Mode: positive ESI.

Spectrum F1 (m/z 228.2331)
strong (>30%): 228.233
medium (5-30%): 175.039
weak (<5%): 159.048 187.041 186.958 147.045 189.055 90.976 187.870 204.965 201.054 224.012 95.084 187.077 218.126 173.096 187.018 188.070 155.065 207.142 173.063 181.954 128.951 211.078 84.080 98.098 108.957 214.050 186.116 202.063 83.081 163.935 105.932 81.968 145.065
Best ion formula, uncertain: C14H30NO+. This scan alone may not settle the call. tR 570 s.

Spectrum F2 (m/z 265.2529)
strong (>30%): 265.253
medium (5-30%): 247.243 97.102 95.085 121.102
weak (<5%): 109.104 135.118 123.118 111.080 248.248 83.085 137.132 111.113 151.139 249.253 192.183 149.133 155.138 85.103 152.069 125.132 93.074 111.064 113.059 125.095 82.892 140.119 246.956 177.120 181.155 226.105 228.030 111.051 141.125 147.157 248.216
Likely formula C18H34O2 ([M+H-H2O]+, ion C18H33O+). tR 565 s.
Fragment ions: m/z 83.085 C6H11+; m/z 95.085 C7H11+; m/z 97.102 C7H13+; m/z 111.080 C7H11O+; m/z 121.102 C9H13+; m/z 123.118 C9H15+; m/z 125.095 C8H13O+; m/z 125.132 C9H17+; m/z 135.118 C10H15+; m/z 137.132 C10H17+; m/z 149.133 C11H17+; m/z 247.243 C18H31+ (loss of H2O); m/z 265.253 precursor

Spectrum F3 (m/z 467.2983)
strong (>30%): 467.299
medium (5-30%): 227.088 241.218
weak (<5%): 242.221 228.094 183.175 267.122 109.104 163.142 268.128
Best ion formula, uncertain: C24H44NaO7+. Another ion of the same compound would help confirm this. tR 561 s.
Fragment ions: m/z 183.175 C12H23O+; m/z 227.088 C9H16NaO5+; m/z 241.218 C15H29O2+; m/z 267.122 C12H20NaO5+; m/z 467.299 precursor

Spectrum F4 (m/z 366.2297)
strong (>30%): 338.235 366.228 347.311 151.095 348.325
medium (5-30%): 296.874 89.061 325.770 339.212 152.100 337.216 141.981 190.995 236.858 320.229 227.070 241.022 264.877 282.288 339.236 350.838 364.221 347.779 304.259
Mass differences fit CO to 338.235. By mass alone: 89.061 C4H9O2+. tR 576 s.

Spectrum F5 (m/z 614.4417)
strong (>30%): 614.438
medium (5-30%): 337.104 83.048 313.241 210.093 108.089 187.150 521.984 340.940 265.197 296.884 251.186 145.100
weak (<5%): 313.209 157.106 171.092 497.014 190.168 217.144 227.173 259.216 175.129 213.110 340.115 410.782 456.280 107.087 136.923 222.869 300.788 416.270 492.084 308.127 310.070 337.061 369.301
Best ion formula, uncertain: C37H60NO6+. This scan alone may not settle the call. tR 568 s.

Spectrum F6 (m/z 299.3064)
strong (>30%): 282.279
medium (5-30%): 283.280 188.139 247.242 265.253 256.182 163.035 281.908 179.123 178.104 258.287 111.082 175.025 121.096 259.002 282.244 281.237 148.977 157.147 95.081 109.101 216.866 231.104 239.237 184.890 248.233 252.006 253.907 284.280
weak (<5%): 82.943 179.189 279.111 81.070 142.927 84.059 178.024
Likely formula C18H38N2O ([M+H]+, ion C18H39N2O+). tR 575 s.
Fragment ions: m/z 81.070 C6H9+; m/z 109.101 C8H13+; m/z 111.082 C7H11O+; m/z 239.237 C16H31O+ (loss of C2H8N2); m/z 282.279 C18H36NO+ (loss of NH3)

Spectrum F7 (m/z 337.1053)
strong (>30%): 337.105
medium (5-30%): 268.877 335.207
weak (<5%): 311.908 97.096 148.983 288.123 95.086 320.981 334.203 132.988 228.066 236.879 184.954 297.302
Best ion formula, uncertain: C20H17O5+. Possibly formed in the source. tR 569 s.

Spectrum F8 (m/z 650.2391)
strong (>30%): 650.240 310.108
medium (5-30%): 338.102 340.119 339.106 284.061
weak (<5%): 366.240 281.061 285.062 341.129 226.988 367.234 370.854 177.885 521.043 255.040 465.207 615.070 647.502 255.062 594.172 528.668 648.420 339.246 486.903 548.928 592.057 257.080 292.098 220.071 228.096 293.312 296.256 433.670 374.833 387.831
Likely formula C38H35NO9 ([M+H]+, ion C38H36NO9+). This scan alone may not settle the call. tR 568 s.
Fragment ions: m/z 257.080 C15H13O4+; m/z 285.062 C12H13O8+; m/z 292.098 C18H14NO3+; m/z 310.108 C18H16NO4+; m/z 338.102 C19H16NO5+; m/z 340.119 C19H18NO5+; m/z 465.207 C31H29O4+; m/z 594.172 C34H28NO9+ (loss of C4H8); m/z 650.240 precursor

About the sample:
Organism: Citrus sinensis
Acquired on: maXis 4G
Preparation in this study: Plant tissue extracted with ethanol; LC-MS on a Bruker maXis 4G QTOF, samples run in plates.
This injection: hlb disease rating: 1; material: Roots; health: Non-Survivor; genotype: rootstock: 897 (Cleo x Flying Dragon Trifoliate); strain: Ruby Red
Project: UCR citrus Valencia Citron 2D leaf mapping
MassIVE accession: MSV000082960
